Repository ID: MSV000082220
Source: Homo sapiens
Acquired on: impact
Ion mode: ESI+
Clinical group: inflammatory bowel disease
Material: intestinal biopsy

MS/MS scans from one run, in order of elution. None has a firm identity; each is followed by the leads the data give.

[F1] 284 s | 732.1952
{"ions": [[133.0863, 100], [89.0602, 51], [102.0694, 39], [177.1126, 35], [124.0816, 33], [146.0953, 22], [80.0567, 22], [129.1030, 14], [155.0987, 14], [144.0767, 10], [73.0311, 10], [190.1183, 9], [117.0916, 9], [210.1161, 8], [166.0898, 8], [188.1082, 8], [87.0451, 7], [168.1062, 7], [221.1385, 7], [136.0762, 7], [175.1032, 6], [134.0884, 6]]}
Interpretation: By mass alone: 136.0762 C8H10NO+, 129.1030 C6H13N2O+, 117.0916 C6H13O2+, 89.0602 C4H9O2+, 87.0451 C4H7O2+. No formula scored well. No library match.

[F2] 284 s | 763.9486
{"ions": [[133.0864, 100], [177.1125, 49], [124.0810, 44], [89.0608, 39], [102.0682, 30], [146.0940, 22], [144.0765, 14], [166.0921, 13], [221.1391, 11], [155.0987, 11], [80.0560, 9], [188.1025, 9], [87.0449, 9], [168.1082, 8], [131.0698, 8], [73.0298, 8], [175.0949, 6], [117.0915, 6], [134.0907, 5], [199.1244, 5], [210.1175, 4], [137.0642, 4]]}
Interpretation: By mass alone: 117.0915 C6H13O2+, 87.0449 C4H7O2+. No formula scored well. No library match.

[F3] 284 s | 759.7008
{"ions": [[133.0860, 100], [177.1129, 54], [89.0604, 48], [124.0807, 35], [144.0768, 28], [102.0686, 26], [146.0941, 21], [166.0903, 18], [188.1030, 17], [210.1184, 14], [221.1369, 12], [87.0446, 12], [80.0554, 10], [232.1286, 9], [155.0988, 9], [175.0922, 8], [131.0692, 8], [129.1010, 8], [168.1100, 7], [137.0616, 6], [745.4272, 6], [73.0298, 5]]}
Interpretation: By mass alone: 89.0604 C4H9O2+, 87.0446 C4H7O2+. No formula scored well. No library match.

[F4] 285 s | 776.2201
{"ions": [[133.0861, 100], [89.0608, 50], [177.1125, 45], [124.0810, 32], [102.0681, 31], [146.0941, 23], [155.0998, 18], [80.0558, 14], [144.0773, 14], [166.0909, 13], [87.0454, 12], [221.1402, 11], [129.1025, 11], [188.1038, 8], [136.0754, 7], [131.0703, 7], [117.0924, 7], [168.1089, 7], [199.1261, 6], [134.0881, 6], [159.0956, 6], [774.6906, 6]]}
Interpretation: By mass alone: 129.1025 C6H13N2O+. No formula scored well. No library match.

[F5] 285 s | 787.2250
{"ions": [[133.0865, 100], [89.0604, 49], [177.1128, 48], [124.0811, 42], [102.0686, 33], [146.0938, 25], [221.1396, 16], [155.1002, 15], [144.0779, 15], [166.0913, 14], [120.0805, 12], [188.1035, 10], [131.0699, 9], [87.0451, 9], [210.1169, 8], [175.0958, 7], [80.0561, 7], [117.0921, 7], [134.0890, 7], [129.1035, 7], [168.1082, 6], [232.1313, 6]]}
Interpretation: By mass alone: 117.0921 C6H13O2+, 89.0604 C4H9O2+. No formula scored well. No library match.

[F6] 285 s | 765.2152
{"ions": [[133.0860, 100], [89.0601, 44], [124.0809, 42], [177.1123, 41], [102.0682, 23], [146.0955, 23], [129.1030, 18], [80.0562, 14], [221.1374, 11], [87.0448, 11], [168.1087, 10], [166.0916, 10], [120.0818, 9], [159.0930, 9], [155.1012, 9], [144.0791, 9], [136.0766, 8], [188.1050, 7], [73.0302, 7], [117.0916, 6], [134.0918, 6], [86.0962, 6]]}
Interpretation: By mass alone: 136.0766 C8H10NO+, 129.1030 C6H13N2O+, 120.0818 C8H10N+, 117.0916 C6H13O2+, 89.0601 C4H9O2+, 87.0448 C4H7O2+, 86.0962 C5H12N+. No formula scored well. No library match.

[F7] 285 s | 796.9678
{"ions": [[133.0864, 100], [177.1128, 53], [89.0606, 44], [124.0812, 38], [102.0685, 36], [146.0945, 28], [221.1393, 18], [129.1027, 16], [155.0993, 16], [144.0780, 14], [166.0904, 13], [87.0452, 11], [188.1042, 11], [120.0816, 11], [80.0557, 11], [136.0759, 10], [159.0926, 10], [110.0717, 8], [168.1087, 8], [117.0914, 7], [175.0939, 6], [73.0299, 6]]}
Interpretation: By mass alone: 159.0926 C10H11N2+, 129.1027 C6H13N2O+, 120.0816 C8H10N+, 117.0914 C6H13O2+, 110.0717 C5H8N3+, 89.0606 C4H9O2+. No formula scored well. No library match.

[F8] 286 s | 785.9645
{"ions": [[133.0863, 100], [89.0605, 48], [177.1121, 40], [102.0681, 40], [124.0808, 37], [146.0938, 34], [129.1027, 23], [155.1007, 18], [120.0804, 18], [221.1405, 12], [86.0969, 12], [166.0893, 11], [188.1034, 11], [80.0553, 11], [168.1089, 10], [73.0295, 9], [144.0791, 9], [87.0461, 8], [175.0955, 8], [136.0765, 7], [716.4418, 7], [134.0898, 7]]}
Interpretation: By mass alone: 136.0765 C8H10NO+, 129.1027 C6H13N2O+, 89.0605 C4H9O2+, 86.0969 C5H12N+. No formula scored well. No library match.

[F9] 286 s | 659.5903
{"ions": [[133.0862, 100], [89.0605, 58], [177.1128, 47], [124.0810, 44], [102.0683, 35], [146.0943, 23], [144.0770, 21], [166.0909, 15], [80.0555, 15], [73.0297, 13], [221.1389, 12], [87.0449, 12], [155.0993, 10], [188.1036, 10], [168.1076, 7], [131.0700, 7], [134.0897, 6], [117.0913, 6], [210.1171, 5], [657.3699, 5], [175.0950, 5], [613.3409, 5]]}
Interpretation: By mass alone: 117.0913 C6H13O2+, 89.0605 C4H9O2+, 87.0449 C4H7O2+. No formula scored well. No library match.

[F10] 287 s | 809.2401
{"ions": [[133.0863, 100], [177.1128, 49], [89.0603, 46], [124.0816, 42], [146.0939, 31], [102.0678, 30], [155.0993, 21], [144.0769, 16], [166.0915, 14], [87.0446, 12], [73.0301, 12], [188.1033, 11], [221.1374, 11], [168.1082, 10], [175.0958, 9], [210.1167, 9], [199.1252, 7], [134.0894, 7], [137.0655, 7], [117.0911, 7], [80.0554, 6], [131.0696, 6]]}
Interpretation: By mass alone: 89.0603 C4H9O2+, 87.0446 C4H7O2+. No formula scored well. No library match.

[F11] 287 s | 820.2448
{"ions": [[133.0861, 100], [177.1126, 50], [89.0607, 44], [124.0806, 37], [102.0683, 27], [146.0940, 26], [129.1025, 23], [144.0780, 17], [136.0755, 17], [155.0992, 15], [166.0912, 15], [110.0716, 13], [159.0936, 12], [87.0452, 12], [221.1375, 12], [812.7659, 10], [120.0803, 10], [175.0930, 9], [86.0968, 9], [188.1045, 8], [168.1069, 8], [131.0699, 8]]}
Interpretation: By mass alone: 129.1025 C6H13N2O+, 110.0716 C5H8N3+, 89.0607 C4H9O2+, 86.0968 C5H12N+. No formula scored well. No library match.

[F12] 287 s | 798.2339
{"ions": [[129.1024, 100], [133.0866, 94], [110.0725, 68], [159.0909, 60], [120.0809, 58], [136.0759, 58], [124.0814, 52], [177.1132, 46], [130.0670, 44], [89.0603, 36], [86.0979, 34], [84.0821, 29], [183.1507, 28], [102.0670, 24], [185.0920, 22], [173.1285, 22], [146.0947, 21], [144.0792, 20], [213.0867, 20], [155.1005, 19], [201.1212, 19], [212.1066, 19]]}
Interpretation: By mass alone: 120.0809 C8H10N+, 89.0603 C4H9O2+. No formula scored well. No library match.

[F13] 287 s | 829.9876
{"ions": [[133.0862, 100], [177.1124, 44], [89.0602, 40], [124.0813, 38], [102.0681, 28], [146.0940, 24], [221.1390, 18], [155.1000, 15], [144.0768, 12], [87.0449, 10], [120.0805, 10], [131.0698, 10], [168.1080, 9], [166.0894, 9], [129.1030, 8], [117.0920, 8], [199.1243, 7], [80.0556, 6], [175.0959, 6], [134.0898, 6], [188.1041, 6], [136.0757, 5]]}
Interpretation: By mass alone: 129.1030 C6H13N2O+, 117.0920 C6H13O2+, 89.0602 C4H9O2+, 87.0449 C4H7O2+. No formula scored well. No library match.

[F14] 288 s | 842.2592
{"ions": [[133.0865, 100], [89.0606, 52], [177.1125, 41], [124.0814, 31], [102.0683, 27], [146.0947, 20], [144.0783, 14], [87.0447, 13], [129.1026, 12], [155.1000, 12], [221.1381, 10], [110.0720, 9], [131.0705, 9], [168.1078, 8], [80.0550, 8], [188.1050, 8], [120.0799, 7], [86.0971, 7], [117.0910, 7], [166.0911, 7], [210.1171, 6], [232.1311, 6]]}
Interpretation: By mass alone: 129.1026 C6H13N2O+, 110.0720 C5H8N3+, 89.0606 C4H9O2+, 87.0447 C4H7O2+, 86.0971 C5H12N+. No formula scored well. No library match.

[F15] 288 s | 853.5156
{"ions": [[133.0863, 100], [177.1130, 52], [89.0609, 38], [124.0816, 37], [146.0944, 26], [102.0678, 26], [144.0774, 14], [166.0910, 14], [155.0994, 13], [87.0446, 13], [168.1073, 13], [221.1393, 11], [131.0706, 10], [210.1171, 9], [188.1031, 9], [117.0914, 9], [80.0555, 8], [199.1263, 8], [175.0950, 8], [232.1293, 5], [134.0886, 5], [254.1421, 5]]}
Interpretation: By mass alone: 131.0706 C6H11O3+, 117.0914 C6H13O2+, 87.0446 C4H7O2+. No formula scored well. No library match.

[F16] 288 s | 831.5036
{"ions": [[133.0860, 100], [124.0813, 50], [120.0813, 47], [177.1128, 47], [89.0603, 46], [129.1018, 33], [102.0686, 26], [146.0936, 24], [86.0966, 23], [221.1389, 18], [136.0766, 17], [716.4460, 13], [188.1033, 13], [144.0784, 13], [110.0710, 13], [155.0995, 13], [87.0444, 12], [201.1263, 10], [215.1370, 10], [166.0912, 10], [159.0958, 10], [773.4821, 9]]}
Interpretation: By mass alone: 136.0766 C8H10NO+, 120.0813 C8H10N+, 110.0710 C5H8N3+, 89.0603 C4H9O2+, 87.0444 C4H7O2+, 86.0966 C5H12N+. No formula scored well. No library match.

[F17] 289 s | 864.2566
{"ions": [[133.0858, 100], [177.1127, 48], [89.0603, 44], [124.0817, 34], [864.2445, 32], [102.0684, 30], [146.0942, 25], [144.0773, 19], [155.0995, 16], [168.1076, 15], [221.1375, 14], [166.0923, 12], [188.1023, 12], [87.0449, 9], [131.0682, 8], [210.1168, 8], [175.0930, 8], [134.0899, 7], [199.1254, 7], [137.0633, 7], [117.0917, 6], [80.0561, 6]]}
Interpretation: By mass alone: 117.0917 C6H13O2+, 89.0603 C4H9O2+, 87.0449 C4H7O2+. No formula scored well. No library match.

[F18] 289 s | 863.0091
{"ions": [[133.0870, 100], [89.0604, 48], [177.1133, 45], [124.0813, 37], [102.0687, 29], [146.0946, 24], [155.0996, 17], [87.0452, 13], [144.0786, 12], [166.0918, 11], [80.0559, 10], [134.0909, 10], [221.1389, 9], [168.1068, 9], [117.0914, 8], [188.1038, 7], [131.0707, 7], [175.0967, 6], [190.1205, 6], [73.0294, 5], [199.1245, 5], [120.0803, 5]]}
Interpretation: By mass alone: 131.0707 C6H11O3+, 117.0914 C6H13O2+, 89.0604 C4H9O2+, 73.0294 C3H5O2+. No formula scored well. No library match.

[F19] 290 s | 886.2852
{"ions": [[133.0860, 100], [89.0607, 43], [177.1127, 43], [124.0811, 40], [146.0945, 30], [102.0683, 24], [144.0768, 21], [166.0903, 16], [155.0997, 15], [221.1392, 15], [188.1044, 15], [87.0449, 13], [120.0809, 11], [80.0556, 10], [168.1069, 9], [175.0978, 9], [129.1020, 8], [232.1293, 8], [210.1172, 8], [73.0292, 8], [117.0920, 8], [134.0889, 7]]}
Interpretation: By mass alone: 120.0809 C8H10N+, 117.0920 C6H13O2+, 89.0607 C4H9O2+, 87.0449 C4H7O2+, 73.0292 C3H5O2+. No formula scored well. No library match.

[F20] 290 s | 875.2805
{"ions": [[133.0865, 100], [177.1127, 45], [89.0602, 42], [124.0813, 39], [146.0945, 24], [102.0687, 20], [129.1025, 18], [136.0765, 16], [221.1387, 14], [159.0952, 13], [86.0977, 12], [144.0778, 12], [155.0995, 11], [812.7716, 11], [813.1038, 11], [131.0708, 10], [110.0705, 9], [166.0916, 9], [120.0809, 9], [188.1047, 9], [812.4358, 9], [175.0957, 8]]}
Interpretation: By mass alone: 136.0765 C8H10NO+, 131.0708 C6H11O3+, 129.1025 C6H13N2O+, 120.0809 C8H10N+, 89.0602 C4H9O2+. No formula scored well. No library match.

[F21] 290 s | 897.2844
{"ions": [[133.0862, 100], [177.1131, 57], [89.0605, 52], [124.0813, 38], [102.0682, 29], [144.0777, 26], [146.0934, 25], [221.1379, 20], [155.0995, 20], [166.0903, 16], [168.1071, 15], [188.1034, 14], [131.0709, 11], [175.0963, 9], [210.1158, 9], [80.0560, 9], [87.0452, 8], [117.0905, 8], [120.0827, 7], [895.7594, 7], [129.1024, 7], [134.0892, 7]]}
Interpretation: By mass alone: 131.0709 C6H11O3+, 89.0605 C4H9O2+. No formula scored well. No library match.

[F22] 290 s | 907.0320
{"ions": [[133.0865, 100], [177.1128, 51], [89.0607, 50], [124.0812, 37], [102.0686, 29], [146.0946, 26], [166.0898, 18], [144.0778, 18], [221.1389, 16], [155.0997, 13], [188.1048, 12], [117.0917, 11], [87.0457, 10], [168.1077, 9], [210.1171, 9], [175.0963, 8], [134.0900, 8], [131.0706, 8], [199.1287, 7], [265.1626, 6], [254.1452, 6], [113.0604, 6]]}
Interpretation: By mass alone: 131.0706 C6H11O3+, 117.0917 C6H13O2+, 113.0604 C6H9O2+, 89.0607 C4H9O2+. No formula scored well. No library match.
